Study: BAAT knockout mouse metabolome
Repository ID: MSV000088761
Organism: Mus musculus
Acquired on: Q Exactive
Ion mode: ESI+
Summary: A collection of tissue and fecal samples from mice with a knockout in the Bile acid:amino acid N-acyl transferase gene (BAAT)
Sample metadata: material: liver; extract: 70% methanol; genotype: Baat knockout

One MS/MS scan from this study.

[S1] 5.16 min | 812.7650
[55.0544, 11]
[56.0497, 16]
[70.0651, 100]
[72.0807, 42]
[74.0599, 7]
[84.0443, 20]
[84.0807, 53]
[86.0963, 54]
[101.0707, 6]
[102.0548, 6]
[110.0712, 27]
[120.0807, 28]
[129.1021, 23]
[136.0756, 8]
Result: Fragments with one fitting formula: 136.0756 C8H10NO+, 110.0712 C5H8N3+, 102.0548 C4H8NO2+, 101.0707 C4H9N2O+, 86.0963 C5H12N+, 84.0807 C5H10N+, 84.0443 C4H6NO+, 74.0599 C3H8NO+, 72.0807 C4H10N+, 70.0651 C4H8N+, 56.0497 C3H6N+, 55.0544 C4H7+.
